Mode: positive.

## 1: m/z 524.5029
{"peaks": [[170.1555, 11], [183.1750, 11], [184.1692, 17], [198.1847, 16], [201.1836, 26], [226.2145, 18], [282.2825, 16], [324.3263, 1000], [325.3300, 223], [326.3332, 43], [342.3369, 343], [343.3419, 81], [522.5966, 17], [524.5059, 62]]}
Tentative composition C33H66NO3+. tR 461 s.
Peak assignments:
  m/z 524.5059 C33H66NO3+ (precursor)
  m/z 342.3369 C21H44NO2+
  m/z 324.3263 C21H42NO+

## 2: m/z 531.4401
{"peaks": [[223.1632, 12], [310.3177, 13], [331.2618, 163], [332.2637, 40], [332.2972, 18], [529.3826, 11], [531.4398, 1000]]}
Tentative composition C32H60NaO4+. This scan alone may not settle the call. tR 470 s.
Peak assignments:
  m/z 531.4398 C32H60NaO4+ (precursor)
  m/z 331.2618 C20H36NaO2+
Candidates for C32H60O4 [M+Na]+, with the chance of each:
  0.29 10-undecanoyloxyhenicos-11-enoic acid, CCCCCCCCCC=CC(CCCCCCCCC(=O)O)OC(=O)CCCCCCCCCC
  0.71 something else

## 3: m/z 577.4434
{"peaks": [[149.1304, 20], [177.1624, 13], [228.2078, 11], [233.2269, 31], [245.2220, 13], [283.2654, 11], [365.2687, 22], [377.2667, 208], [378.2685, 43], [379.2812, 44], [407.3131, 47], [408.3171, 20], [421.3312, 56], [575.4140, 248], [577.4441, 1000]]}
Tentative composition C33H62NaO6+. tR 455 s.
Peak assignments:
  m/z 577.4441 C33H62NaO6+ (precursor)
  m/z 421.3312 C26H45O4+
  m/z 407.3131 C23H44NaO4+
  m/z 379.2812 C21H40NaO4+
  m/z 377.2667 C21H38NaO4+
  m/z 365.2687 C22H37O4+
  m/z 233.2269 C17H29+

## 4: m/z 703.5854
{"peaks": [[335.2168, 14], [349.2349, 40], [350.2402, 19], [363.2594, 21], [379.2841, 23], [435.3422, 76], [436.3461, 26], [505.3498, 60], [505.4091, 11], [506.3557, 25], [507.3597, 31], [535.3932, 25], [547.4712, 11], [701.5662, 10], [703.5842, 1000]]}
Tentative composition C42H80NaO6+. tR 480 s.

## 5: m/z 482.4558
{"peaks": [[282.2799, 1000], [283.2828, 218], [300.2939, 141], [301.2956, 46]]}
Tentative composition C30H60NO3+. This scan alone may not settle the call. tR 446 s.
Peak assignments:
  m/z 282.2799 C18H36NO+

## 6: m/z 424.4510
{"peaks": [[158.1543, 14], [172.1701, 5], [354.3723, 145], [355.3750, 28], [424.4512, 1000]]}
Ion C28H58NO+, likely [M+H]+ of C28H57NO; structure open. Class: Fatty Acyls. tR 459 s.
Peak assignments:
  m/z 424.4512 C28H58NO+ (precursor)
  m/z 354.3723 C23H48NO+ (loss of C5H10)
  m/z 158.1543 C9H20NO+
Candidates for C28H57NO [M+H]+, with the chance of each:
  0.30 N-pentyltricosanamide, CCCCCCCCCCCCCCCCCCCCCCC(=O)NCCCCC
  0.06 CCCCCCCCCCCCCCCCCCCCCCC(=O)NCCC(C)C (in silico)
  0.64 something else

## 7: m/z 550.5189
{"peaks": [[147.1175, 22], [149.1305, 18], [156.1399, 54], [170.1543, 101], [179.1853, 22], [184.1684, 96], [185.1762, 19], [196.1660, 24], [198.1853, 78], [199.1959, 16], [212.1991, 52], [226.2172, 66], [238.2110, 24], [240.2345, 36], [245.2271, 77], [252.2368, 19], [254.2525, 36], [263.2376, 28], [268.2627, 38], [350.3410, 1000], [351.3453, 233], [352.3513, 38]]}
Ranked ion formulas (unconfirmed): C35H68NO3+, score 0.47. By mass alone: 170.1543 C10H20NO+. tR 446 s.

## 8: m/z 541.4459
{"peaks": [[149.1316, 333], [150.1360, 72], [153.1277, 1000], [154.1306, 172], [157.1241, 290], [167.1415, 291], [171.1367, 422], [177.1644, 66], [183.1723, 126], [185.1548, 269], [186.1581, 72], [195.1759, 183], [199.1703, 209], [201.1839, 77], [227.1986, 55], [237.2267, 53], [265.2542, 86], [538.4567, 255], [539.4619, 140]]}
Ion C32H61O6+, likely [M+H]+ of C32H60O6; structure open. tR 440 s.

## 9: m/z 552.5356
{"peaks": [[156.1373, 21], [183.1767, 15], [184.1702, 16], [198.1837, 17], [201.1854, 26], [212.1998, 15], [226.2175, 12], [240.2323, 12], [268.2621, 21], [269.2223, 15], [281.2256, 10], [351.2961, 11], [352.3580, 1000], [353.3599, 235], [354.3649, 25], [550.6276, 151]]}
Tentative composition C35H70NO3+. Class: Fatty Acyls. tR 472 s.
Peak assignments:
  m/z 352.3580 C23H46NO+

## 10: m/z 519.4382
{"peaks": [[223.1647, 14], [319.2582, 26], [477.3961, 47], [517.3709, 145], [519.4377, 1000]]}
Composition C31H60NaO4+; not identified further. Another ion of the same compound would help confirm this. tR 475 s.

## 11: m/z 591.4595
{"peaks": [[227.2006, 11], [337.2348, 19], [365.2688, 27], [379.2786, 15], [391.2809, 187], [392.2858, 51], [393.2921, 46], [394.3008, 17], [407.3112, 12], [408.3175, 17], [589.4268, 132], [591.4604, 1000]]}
Tentative composition C34H64NaO6+. This scan alone may not settle the call. tR 464 s.

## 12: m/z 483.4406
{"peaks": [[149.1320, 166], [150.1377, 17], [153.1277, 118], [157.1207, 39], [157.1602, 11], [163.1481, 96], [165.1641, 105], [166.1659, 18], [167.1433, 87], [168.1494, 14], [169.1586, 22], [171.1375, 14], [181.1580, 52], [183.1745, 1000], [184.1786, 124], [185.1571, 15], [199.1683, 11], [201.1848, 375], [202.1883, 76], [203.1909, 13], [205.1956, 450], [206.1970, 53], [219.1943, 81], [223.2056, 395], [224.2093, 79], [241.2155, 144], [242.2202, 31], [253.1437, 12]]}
Ion C30H59O4+, likely [M+H]+ of C30H58O4; structure open. Class: Fatty Acyls. tR 457 s.
Peak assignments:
  m/z 241.2155 C15H29O2+
  m/z 223.2056 C15H27O+
  m/z 205.1956 C15H25+
  m/z 201.1848 C12H25O2+
  m/z 183.1745 C12H23O+
  m/z 181.1580 C12H21O+
  m/z 167.1433 C11H19O+
  m/z 165.1641 C12H21+
  m/z 163.1481 C12H19+
  m/z 153.1277 C10H17O+
  m/z 149.1320 C11H17+
Candidates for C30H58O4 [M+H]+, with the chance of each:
  0.18 3-dodecanoyloxyoctadecanoic acid, CCCCCCCCCCCCCCCC(CC(=O)O)OC(=O)CCCCCCCCCCC
  0.08 12-dodecanoyloxyoctadecanoic acid, CCCCCCCCCCCC(=O)OC(CCCCCC)CCCCCCCCCCC(=O)O
  0.03 FAHFA 30:0, CCCCCCCCCCCC(=O)OC(CCCCCCCCC)CCCCCCCC(=O)O
  0.71 something else

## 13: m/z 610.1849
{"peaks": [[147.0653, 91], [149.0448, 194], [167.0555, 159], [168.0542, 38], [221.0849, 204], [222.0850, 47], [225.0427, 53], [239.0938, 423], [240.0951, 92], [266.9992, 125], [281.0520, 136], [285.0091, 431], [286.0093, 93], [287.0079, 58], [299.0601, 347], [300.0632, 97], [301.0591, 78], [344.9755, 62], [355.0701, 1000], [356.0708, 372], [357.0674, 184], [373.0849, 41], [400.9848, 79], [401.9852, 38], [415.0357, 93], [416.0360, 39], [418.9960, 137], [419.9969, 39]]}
By mass alone: 149.0448 C5H9O5+, 147.0653 C6H11O4+. tR 456 s.

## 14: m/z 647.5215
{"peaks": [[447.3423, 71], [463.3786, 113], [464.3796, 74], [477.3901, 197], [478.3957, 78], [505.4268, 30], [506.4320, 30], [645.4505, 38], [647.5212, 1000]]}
Tentative composition C38H72NaO6+. This scan alone may not settle the call. tR 478 s.
Peak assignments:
  m/z 647.5212 C38H72NaO6+ (precursor)
  m/z 505.4268 C32H57O4+
  m/z 477.3901 C28H54NaO4+
  m/z 463.3786 C29H51O4+

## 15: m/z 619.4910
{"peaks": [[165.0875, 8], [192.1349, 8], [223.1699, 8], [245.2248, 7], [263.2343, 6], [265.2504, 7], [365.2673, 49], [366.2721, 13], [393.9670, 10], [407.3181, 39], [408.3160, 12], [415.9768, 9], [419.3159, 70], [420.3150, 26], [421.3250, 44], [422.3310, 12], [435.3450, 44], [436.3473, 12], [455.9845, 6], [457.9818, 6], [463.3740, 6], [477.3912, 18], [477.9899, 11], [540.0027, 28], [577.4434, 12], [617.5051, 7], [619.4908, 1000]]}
Tentative composition C36H68NaO6+. tR 472 s.

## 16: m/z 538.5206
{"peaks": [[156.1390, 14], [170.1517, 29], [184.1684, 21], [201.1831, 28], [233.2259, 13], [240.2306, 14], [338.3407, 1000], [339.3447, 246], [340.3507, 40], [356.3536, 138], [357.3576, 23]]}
Ion C34H68NO3+, likely [M+H]+ of C34H67NO3; structure open. Class: Fatty Acyls. tR 479 s.
Peak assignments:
  m/z 356.3536 C22H46NO2+
  m/z 338.3407 C22H44NO+

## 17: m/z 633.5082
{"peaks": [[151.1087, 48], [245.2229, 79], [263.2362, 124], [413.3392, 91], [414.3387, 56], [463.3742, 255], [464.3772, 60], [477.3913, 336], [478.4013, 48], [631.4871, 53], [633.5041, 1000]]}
Tentative composition C37H70NaO6+. This scan alone may not settle the call. tR 464 s.
Peak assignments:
  m/z 633.5041 C37H70NaO6+ (precursor)
  m/z 478.4013 C30H54O4+•
  m/z 477.3913 C28H54NaO4+
  m/z 463.3742 C27H52NaO4+
  m/z 413.3392 C26H46NaO2+
  m/z 263.2362 C18H31O+
  m/z 151.1087 C8H16NaO+

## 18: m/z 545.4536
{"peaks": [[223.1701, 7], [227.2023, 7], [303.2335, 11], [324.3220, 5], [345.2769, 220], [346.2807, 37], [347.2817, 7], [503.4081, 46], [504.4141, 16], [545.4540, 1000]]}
Tentative composition C33H62NaO4+. This scan alone may not settle the call. tR 481 s.
Peak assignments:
  m/z 545.4540 C33H62NaO4+ (precursor)
  m/z 503.4081 C30H56NaO4+ (loss of C3H6)
  m/z 345.2769 C21H38NaO2+

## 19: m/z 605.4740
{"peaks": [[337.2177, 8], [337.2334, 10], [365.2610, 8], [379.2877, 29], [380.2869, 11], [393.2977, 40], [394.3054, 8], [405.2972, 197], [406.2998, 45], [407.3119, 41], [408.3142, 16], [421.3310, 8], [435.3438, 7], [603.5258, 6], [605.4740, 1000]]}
Tentative composition C35H66NaO6+. This scan alone may not settle the call. tR 479 s.
Peak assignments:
  m/z 605.4740 C35H66NaO6+ (precursor)
  m/z 407.3119 C23H44NaO4+
  m/z 405.2972 C23H42NaO4+
  m/z 393.2977 C22H42NaO4+

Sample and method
Instrument: maXis
This injection: run type: standard; material: synthetic acyl ester mixture with fatty acid C12:0; method: LC-MS/MS, maXis Q-ToF, positive mode
Data set: Synthetic mixtures of acyl esters
